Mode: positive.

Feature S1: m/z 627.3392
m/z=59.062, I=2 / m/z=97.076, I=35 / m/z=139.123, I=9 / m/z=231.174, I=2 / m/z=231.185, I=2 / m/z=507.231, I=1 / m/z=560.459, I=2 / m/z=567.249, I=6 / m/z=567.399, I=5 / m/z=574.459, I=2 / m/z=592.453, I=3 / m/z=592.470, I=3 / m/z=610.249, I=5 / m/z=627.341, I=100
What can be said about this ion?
By mass alone: 139.123 C8H15N2+, 97.076 C5H9N2+. No confident formula. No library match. tR 128 s.

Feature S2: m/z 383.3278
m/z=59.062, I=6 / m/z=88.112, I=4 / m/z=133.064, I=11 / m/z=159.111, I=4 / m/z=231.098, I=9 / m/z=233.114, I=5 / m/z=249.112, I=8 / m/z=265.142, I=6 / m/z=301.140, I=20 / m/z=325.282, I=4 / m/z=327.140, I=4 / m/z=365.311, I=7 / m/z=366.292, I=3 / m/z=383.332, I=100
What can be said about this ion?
By mass alone: 88.112 C5H14N+. No confident formula. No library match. tR 68 s.

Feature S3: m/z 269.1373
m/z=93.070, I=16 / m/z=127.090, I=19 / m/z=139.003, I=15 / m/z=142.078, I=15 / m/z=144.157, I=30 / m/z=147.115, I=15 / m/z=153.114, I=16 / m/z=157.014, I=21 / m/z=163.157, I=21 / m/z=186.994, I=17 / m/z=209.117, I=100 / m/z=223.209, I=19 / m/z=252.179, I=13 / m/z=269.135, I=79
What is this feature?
Neutral losses: C2H4O2 to 209.117. By mass alone: 93.070 C7H9+. No confident formula. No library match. tR 83 s.

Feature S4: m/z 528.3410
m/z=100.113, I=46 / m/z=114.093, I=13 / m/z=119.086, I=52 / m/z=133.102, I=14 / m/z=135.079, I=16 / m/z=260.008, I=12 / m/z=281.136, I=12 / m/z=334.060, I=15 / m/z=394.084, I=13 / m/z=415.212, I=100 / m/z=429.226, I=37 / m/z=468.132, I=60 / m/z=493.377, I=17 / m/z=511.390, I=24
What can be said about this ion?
By mass alone: 133.102 C10H13+, 119.086 C9H11+. No confident formula. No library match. tR 45 s.

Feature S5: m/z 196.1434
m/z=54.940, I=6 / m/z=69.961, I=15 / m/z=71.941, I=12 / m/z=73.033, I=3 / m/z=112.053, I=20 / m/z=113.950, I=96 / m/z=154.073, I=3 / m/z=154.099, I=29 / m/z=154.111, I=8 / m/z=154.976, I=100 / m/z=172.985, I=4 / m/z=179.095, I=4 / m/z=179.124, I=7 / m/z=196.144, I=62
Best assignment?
Best ion formula, uncertain: C10H18N3O+. Another ion of the same compound would help confirm this. Much of the strong signal is not assigned to this ion. tR 173 s.

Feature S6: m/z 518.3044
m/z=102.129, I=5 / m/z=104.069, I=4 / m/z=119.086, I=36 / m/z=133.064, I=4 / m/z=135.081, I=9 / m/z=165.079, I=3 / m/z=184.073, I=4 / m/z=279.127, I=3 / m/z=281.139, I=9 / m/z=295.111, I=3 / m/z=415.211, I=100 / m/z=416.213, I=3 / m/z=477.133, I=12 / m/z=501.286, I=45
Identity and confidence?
By mass alone: 135.081 C9H11O+, 119.086 C9H11+. No confident formula. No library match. tR 48 s.

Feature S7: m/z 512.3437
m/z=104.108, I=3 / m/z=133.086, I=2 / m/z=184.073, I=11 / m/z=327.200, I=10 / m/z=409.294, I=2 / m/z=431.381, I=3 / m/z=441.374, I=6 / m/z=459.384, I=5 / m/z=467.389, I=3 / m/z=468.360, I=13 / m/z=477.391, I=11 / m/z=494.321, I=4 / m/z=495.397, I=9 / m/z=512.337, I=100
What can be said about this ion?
By mass alone: 133.086 C6H13O3+, 104.108 C5H14NO+. Possible markers: 133.086 (polyethylene glycol unit), 104.108 (choline). No confident formula. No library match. tR 69 s.

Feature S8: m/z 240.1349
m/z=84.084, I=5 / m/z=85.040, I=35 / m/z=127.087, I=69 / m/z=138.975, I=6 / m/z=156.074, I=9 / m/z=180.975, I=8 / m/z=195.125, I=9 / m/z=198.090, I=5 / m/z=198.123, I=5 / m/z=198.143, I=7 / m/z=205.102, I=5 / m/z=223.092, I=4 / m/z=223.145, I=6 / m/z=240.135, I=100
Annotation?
By mass alone: 127.087 C6H11N2O+, 85.040 C3H5N2O+. Candidate ion formulas, none certain: C11H18N3O3+ (score 0.39, explains 42%). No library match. tR 83 s.

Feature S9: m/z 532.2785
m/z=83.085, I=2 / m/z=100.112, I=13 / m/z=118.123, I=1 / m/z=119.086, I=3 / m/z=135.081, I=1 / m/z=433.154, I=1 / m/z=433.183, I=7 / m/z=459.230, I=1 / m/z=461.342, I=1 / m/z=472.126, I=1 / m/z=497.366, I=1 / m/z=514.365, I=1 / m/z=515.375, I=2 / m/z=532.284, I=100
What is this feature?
By mass alone: 135.081 C9H11O+, 119.086 C9H11+, 118.123 C6H16NO+, 100.112 C6H14N+. No confident formula. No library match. tR 56 s.

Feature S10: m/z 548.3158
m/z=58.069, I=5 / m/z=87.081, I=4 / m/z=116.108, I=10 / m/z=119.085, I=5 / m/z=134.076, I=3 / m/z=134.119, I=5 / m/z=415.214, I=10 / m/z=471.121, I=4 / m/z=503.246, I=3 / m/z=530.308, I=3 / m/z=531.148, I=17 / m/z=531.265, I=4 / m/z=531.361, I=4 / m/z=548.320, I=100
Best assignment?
Neutral losses: H2O to 530.308. By mass alone: 119.085 C9H11+, 116.108 C6H14NO+, 87.081 C5H11O+. No confident formula. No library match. tR 45 s.

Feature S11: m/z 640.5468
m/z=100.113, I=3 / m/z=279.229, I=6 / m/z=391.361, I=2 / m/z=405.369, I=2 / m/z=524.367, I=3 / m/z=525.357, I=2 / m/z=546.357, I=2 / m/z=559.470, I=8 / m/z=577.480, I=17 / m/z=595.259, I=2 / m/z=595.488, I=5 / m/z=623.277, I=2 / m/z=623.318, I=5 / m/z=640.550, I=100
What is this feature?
Neutral losses: C2H7N to 595.488. By mass alone: 100.113 C6H14N+. No confident formula. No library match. tR 141 s.

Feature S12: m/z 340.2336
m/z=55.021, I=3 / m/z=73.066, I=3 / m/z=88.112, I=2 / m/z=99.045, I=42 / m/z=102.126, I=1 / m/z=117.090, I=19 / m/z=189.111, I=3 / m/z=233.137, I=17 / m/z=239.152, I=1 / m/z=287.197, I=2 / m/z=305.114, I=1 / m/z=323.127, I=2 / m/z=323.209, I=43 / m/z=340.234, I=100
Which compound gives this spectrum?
Ion C15H34NO7+, likely [M+NH4]+ of C15H30O7; structure open. Likely class: Carboxylic acids and derivatives. tR 30 s.
Structure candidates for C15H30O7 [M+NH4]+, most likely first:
- CCOCCOCCOCCC(=O)OCCOCCOCC (in silico), p=0.20
- other, p=0.80
Peaks:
- 99.045 C5H7O2+
- 117.090 C6H13O2+
- 323.209 C15H31O7+ loss of NH3
- 340.234 C15H34NO7+ precursor

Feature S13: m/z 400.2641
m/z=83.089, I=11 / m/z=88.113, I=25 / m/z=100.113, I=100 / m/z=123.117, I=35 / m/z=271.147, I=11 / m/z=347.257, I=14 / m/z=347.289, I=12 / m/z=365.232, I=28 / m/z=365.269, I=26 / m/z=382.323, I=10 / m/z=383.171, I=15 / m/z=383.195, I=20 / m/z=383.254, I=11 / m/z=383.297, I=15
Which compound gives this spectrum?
By mass alone: 123.117 C9H15+, 100.113 C6H14N+, 88.113 C5H14N+. No confident formula. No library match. tR 35 s.

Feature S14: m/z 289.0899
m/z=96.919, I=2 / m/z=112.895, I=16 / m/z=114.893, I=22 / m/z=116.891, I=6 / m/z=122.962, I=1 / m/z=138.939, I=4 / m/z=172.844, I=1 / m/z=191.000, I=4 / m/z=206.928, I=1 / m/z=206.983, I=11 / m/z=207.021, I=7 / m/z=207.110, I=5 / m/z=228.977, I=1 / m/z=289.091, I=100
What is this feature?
Composition C11H14N4NaO4+; not identified further. Another ion of the same compound would help confirm this. tR 22 s.

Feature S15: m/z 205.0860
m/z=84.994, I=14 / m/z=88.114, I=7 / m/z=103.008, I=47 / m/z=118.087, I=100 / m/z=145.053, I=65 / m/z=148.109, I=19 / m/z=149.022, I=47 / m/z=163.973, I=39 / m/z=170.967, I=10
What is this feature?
Best ion formula, uncertain: C12H13O3+. This scan alone may not settle the call. tR 175 s.

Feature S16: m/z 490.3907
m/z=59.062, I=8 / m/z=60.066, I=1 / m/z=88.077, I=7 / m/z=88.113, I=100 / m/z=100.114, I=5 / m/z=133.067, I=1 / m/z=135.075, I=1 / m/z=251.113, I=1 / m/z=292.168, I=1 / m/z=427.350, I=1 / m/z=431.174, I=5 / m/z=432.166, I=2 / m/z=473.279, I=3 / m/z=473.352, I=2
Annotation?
Best ion formula, uncertain: C30H52NO4+. Another ion of the same compound would help confirm this. tR 79 s.

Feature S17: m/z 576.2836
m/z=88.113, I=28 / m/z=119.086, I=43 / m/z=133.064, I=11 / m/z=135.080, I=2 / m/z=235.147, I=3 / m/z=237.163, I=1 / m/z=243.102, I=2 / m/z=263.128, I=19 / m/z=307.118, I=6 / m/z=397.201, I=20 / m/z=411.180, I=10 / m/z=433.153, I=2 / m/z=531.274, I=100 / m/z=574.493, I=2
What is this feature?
By mass alone: 119.086 C9H11+, 88.113 C5H14N+. No confident formula. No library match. tR 123 s.

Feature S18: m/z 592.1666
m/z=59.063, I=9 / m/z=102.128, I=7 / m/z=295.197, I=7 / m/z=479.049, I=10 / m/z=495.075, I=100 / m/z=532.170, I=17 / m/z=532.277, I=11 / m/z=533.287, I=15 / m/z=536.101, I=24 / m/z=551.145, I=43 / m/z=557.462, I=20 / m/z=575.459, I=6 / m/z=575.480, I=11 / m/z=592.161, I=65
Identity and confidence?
By mass alone: 102.128 C6H16N+. No confident formula. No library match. tR 128 s.

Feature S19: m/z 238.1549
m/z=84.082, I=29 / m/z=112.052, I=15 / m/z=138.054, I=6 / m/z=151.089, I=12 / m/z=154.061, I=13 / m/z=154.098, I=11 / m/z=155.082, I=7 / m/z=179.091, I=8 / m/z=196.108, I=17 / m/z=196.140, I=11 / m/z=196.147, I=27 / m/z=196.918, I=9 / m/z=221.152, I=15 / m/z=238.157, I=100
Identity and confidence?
Best ion formula, uncertain: C12H20N3O2+. This scan alone may not settle the call. tR 70 s.

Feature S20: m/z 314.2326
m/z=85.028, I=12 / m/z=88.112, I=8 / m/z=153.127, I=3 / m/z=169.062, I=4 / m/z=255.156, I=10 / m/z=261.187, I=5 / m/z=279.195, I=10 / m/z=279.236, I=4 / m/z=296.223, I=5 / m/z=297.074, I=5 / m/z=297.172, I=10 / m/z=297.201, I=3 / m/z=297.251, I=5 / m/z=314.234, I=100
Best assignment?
Composition C17H32NO4+; not identified further. tR 30 s.

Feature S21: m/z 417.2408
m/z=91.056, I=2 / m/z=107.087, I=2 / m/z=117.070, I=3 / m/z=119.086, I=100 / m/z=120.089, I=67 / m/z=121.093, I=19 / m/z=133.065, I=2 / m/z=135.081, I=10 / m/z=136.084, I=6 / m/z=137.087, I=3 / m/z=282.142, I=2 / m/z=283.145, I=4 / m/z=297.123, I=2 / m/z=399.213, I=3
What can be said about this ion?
By mass alone: 135.081 C9H11O+, 119.086 C9H11+. No confident formula. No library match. tR 38 s.

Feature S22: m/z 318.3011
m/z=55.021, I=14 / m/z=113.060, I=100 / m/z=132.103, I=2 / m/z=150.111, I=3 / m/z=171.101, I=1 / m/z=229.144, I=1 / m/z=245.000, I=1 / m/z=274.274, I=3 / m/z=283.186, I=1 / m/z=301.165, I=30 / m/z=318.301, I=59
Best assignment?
Best ion formula, uncertain: C18H40NO3+. This scan alone may not settle the call. tR 40 s.
Peaks:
- 113.060 C6H9O2+
- 318.301 C18H40NO3+ precursor

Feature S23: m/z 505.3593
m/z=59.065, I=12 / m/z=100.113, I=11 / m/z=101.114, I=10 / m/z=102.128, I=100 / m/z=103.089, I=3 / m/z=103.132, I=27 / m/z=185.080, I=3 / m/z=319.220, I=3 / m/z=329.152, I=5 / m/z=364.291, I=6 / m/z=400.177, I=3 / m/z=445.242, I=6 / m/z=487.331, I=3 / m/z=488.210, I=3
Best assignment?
By mass alone: 102.128 C6H16N+, 100.113 C6H14N+. No confident formula. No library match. tR 86 s.

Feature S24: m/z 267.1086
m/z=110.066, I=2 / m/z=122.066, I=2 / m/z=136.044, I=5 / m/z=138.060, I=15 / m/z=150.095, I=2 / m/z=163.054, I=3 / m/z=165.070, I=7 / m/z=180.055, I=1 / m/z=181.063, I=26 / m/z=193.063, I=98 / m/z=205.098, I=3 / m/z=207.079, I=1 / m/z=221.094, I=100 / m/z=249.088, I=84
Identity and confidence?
Composition C11H15N4O4+; not identified further. This scan alone may not settle the call. tR 20 s.

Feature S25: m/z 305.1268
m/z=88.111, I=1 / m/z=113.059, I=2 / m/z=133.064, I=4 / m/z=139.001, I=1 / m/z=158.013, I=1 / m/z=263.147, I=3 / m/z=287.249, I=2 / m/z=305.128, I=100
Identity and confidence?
Best ion formula, uncertain: C12H27KO4P+. Another ion of the same compound would help confirm this. tR 66 s.

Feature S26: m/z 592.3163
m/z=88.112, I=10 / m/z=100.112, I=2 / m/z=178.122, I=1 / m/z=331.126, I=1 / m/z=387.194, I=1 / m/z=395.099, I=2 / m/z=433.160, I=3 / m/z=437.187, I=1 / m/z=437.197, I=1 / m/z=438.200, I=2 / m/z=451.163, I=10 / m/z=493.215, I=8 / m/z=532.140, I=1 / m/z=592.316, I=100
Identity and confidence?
By mass alone: 100.112 C6H14N+, 88.112 C5H14N+. No confident formula. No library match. tR 51 s.

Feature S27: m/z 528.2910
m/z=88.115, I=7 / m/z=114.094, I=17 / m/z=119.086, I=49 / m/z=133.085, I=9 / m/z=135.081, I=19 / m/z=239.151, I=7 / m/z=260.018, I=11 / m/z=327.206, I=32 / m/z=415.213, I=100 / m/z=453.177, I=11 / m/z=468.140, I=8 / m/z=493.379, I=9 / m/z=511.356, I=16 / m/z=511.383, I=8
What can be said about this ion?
By mass alone: 135.081 C9H11O+, 119.086 C9H11+. No confident formula. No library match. tR 32 s.

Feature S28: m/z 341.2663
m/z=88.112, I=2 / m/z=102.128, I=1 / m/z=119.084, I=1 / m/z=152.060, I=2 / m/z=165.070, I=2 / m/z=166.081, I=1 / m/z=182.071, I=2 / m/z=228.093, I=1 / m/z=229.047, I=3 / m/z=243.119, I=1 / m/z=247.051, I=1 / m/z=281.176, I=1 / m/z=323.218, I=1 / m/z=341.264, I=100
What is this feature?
By mass alone: 102.128 C6H16N+, 88.112 C5H14N+. No confident formula. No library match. tR 112 s.

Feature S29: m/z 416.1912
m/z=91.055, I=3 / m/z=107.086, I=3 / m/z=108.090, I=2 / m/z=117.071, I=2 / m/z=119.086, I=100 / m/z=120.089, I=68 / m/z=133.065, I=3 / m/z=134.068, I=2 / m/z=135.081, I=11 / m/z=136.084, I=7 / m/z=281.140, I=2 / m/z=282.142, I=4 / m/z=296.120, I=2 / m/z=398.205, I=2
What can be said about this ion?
By mass alone: 135.081 C9H11O+, 119.086 C9H11+. No confident formula. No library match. tR 38 s.

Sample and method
Organism: Homo sapiens
Study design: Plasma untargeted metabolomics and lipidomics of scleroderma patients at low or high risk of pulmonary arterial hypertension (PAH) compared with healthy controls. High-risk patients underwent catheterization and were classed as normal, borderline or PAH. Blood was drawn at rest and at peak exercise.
Treatment: rest
Clinical group: scleroderma with PAH
Material: plasma
Method: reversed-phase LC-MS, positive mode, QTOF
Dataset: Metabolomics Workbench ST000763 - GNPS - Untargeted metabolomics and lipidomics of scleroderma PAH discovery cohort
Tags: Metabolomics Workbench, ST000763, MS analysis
